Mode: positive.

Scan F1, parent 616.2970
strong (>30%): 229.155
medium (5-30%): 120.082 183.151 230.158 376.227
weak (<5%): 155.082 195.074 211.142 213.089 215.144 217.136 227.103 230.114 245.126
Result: Likely formula C30H41N5O9 ([M+H]+, ion C30H42N5O9+). (p = 0.80). Elutes at 5.9 min.
Assigned peaks: 376.227 = C25H30NO2+; 229.155 = C11H21N2O3+
Chance of each structure for C30H41N5O9 [M+H]+: 7% CCC(C)C(NC(=O)C1CCCN1C(=O)C(Cc1ccccc1)NC(=O)C(CCC(=O)O)NC(=O)C1CCC(=O)N1)C(=O)O (in silico); 4% CC(C)CC(NC(=O)C1CCCN1C(=O)C(Cc1ccccc1)NC(=O)C(CCC(=O)O)NC(=O)C1CCC(=O)N1)C(=O)O (in silico); 89% other

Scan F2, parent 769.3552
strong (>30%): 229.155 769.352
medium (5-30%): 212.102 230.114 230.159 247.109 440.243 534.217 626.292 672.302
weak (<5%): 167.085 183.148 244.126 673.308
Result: Likely formula C39H50N6O9 ([M+Na]+, ion C39H50N6NaO9+). This ion alone may not settle the call. (p = 0.76). Elutes at 6.0 min.
Assigned peaks: 769.352 = precursor; 247.109 = C16H16NaO+; 244.126 = C8H19N3NaO4+; 212.102 = C9H14N3O3+; 183.148 = C10H19N2O+; 167.085 = C13H11+

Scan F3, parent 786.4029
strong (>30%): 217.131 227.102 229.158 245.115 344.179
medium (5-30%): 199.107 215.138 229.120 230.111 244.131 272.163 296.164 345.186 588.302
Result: Likely formula C38H55N7O11 ([M+H]+, ion C38H56N7O11+). This scan alone may not settle the call. (p = 0.75). Elutes at 6.0 min.
Assigned peaks: 296.164 = C19H22NO2+; 272.163 = C17H22NO2+; 245.115 = C15H17O3+; 230.111 = C7H14N6O3+•; 229.158 = C16H21O+; 215.138 = C10H19N2O3+; 199.107 = C9H15N2O3+

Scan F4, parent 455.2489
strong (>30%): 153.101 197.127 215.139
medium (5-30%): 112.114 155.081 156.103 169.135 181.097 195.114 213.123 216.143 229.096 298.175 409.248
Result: Tentative composition C21H35N4O7+. (p = 0.66). Elutes at 6.0 min.
Assigned peaks: 298.175 = C14H24N3O4+ loss of C7H11NO3; 229.096 = C13H13N2O2+; 215.139 = C10H19N2O3+; 213.123 = C10H17N2O3+; 197.127 = C10H17N2O2+; 181.097 = C9H13N2O2+; 155.081 = C7H11N2O2+; 153.101 = C8H13N2O+

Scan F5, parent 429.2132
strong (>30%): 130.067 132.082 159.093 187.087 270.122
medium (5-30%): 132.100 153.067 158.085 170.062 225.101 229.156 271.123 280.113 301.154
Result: Likely formula C22H28N4O5 ([M+H]+, ion C22H29N4O5+). Elutes at 6.1 min.

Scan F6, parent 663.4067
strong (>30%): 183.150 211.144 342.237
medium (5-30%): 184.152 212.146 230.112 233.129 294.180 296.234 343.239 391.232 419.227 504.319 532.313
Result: Likely formula C33H54N6O8 ([M+H]+, ion C33H55N6O8+). (p = 0.98). Elutes at 6.1 min.
Assigned peaks: 419.227 = C21H31N4O5+; 342.237 = C17H32N3O4+; 294.180 = C15H24N3O3+; 233.129 = C13H17N2O2+; 230.112 = C9H16N3O4+; 211.144 = C11H19N2O2+

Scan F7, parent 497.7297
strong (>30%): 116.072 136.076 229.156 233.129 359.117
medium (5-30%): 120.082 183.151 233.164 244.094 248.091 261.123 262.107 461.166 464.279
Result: Not annotated. Elutes at 6.2 min.

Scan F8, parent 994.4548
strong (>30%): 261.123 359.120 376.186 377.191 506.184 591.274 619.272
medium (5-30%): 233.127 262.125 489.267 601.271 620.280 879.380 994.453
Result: Tentative composition C47H64N9O15+. (p = 0.61). Elutes at 6.2 min.
Assigned peaks: 994.453 = precursor; 879.380 = C43H55N6O14+ loss of C4H9N3O; 261.123 = C14H17N2O3+; 233.127 = C13H17N2O2+

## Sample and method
Organism or sample type: Cutibacterium acnes
Instrument: maXis
This injection: strain: KPA171202; treatment: monoculture; setting: anaerobic culture; medium: BHI liquid medium; material: culture supernatant XAD16 extract; method: C18 reversed phase, ESI positive, maXis Q-TOF
Study: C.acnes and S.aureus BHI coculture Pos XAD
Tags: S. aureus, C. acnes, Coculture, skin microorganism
